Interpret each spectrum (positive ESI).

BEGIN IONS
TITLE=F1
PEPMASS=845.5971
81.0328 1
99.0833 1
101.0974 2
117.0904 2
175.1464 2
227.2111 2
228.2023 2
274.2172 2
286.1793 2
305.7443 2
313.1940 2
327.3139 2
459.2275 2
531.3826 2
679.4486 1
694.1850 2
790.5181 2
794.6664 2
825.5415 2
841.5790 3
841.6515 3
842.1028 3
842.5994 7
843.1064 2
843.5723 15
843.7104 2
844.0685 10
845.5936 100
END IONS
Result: Ion formula probably C44H86NaO13+. A better scan would help confirm this. Elutes at 8.7 min.

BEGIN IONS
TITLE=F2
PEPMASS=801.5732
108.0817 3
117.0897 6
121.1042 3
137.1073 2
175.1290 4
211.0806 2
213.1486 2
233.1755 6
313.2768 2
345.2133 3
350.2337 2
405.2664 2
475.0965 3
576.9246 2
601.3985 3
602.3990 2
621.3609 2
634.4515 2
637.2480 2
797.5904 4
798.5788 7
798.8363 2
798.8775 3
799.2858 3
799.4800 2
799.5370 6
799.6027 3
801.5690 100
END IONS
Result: Ion formula probably C42H82NaO12+. A better scan would help confirm this. Elutes at 8.7 min.

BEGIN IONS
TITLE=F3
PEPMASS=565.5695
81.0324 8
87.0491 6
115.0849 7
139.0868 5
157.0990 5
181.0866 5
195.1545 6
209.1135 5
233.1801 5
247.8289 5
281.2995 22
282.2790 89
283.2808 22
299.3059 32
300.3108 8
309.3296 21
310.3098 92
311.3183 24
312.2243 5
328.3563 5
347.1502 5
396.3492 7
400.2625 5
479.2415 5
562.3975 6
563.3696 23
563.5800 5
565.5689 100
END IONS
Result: Tentatively N-[2-(hexadecanoylamino)ethyl]octadecanamide, CCCCCCCCCCCCCCCCCC(=O)NCCNC(=O)CCCCCCCCCCCCCCC or a related isomer (C36H72N2O2, [M+H]+). A better scan would help confirm this. (p = 0.56). Elutes at 8.7 min.
Peak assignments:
- m/z 139.0868 C7H11N2O+
- m/z 282.2790 C18H36NO+
- m/z 299.3059 C18H39N2O+
- m/z 310.3098 C20H40NO+
- m/z 328.3563 C21H46NO+
- m/z 565.5689 C36H73N2O2+ precursor
Candidates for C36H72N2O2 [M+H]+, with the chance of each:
- N-[2-(hexadecanoylamino)ethyl]octadecanamide, CCCCCCCCCCCCCCCCCC(=O)NCCNC(=O)CCCCCCCCCCCCCCC, p=56%
- something else, p=44%

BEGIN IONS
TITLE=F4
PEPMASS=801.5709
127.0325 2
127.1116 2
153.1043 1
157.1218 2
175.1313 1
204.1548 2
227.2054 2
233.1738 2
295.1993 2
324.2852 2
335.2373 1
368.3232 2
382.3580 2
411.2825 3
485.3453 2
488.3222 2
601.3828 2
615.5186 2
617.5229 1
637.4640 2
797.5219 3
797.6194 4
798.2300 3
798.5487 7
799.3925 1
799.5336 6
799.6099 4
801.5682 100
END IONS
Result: Ion formula probably C42H82NaO12+. A better scan would help confirm this. Elutes at 8.7 min.

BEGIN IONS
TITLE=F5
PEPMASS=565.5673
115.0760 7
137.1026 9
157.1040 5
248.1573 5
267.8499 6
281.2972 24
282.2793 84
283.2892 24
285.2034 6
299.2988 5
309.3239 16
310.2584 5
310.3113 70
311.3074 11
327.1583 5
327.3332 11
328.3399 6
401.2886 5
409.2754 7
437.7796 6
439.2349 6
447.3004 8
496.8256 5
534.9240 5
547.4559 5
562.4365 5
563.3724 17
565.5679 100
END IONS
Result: Ion formula probably C36H73N2O2+. (p = 0.83). Elutes at 8.7 min.
Peak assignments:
- m/z 115.0760 C6H11O2+
- m/z 282.2793 C18H36NO+
- m/z 310.3113 C20H40NO+
- m/z 565.5679 C36H73N2O2+ precursor
Candidates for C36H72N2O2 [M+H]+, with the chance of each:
- N-[2-(hexadecanoylamino)ethyl]octadecanamide, CCCCCCCCCCCCCCCCCC(=O)NCCNC(=O)CCCCCCCCCCCCCCC, p=31%
- N-[4-(hexadecanoylamino)butyl]hexadecanamide, CCCCCCCCCCCCCCCC(=O)NCCCCNC(=O)CCCCCCCCCCCCCCC, p=11%
- something else, p=58%

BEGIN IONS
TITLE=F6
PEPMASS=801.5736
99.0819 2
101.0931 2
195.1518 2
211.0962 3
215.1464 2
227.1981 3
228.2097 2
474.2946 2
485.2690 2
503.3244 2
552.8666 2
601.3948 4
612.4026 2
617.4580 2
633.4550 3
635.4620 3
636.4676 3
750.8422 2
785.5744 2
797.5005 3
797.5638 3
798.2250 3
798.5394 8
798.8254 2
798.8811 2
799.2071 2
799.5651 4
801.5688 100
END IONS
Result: Ion formula probably C42H82NaO12+. A better scan would help confirm this. Elutes at 8.7 min.

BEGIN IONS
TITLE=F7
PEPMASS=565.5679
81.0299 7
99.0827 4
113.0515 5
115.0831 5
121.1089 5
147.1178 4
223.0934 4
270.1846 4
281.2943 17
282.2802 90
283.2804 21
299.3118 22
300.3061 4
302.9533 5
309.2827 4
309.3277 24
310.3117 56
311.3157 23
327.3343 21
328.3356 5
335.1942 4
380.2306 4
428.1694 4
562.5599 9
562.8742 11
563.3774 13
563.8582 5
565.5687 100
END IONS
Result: Ion formula probably C36H73N2O2+. Elutes at 8.7 min.

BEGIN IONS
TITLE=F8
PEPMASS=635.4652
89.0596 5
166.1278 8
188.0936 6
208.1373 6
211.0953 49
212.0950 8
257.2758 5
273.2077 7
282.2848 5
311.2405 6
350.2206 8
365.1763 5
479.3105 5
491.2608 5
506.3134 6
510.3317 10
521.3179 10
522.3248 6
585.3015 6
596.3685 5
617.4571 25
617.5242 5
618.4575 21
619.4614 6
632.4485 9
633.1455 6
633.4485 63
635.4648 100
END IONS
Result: Ion formula probably C41H63O5+. A better scan would help confirm this. Elutes at 8.8 min.

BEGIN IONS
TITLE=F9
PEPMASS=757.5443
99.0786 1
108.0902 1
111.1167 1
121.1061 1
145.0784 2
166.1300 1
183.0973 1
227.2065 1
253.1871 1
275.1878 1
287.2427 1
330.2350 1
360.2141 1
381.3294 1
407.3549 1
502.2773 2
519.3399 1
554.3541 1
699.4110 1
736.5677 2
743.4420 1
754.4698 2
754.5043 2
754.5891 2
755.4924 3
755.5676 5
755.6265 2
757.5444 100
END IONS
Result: Ion formula probably C40H78NaO11+. This ion alone may not settle the call. Elutes at 8.8 min.

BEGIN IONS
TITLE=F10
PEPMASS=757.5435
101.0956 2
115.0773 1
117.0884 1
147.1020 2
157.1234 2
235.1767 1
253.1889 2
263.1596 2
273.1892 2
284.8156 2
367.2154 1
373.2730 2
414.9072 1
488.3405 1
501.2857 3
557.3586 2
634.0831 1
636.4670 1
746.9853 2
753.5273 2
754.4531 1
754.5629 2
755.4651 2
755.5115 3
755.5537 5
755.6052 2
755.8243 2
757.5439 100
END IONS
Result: Ion formula probably C40H78NaO11+. This ion alone may not settle the call. Elutes at 8.8 min.

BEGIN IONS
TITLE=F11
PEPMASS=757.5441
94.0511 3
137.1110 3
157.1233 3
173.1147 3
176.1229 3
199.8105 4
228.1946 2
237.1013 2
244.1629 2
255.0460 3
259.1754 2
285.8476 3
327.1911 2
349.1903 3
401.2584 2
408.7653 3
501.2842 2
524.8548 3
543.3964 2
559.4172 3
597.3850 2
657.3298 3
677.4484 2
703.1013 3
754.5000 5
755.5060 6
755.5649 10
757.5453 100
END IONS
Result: Ion formula probably C40H78NaO11+. This ion alone may not settle the call. Elutes at 8.8 min.

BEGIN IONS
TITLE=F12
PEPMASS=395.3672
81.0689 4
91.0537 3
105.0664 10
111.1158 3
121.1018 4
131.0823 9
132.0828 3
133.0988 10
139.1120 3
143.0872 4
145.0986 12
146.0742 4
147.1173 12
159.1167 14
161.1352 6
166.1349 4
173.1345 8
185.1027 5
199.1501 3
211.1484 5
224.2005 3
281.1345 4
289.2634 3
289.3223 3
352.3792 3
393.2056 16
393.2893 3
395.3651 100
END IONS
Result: Ion formula probably C29H47+. A better scan would help confirm this. Elutes at 8.9 min.

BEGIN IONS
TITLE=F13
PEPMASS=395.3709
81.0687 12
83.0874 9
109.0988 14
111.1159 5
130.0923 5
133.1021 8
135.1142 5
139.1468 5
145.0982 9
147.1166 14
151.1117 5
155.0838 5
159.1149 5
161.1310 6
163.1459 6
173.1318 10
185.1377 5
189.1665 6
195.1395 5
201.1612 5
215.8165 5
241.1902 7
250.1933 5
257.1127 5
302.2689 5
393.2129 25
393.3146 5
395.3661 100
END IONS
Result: By mass alone: 173.1318 C13H17+, 151.1117 C10H15O+, 147.1166 C11H15+. Elutes at 8.9 min.

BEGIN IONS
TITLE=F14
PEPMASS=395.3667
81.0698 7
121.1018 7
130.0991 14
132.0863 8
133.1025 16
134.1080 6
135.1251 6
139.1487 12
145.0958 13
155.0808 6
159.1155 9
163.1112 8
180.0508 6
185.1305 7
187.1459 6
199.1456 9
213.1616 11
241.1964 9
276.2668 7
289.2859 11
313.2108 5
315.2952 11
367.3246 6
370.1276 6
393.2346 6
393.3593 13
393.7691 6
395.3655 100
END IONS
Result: Ion formula probably C29H47+. A better scan would help confirm this. Elutes at 8.9 min.

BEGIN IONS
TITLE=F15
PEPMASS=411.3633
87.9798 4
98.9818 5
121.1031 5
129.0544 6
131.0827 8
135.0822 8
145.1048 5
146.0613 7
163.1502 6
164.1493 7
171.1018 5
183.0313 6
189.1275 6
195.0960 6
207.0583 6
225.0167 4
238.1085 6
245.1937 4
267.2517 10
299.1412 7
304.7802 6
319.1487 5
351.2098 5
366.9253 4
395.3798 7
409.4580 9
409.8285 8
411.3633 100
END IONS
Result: Ion formula probably C29H47O+. A better scan would help confirm this. Elutes at 9.0 min.

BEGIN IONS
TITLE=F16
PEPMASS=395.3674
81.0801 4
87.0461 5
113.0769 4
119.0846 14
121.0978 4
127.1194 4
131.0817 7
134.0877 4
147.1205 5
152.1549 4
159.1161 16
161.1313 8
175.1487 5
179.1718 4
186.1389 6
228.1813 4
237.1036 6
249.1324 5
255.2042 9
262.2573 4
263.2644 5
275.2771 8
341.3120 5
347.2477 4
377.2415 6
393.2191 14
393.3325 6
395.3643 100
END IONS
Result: By mass alone: 159.1161 C12H15+, 131.0817 C5H11N2O2+. Elutes at 9.1 min.

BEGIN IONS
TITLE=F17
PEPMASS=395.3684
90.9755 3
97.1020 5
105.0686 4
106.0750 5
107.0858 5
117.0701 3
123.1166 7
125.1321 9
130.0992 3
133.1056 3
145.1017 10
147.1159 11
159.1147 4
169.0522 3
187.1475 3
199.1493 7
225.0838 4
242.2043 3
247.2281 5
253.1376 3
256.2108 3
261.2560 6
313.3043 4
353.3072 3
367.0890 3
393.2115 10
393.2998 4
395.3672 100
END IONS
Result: The ion is C29H47+. A better scan would help confirm this. Elutes at 9.1 min.

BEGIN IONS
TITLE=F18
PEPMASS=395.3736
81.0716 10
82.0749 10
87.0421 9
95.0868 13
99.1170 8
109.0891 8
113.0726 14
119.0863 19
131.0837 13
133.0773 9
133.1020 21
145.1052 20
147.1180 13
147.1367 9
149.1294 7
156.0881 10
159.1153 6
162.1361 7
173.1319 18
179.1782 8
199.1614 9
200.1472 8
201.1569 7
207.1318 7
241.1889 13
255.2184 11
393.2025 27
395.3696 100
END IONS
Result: By mass alone: 173.1319 C13H17+, 99.1170 C7H15+. Elutes at 9.1 min.

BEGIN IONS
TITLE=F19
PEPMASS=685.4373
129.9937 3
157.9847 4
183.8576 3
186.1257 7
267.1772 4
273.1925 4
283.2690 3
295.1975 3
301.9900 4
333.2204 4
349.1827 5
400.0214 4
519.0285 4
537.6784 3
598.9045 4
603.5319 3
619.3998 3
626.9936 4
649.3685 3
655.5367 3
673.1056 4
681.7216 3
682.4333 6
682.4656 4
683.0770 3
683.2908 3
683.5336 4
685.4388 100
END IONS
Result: The ion is C42H63NaO4P+. This ion alone may not settle the call. Elutes at 10.0 min.
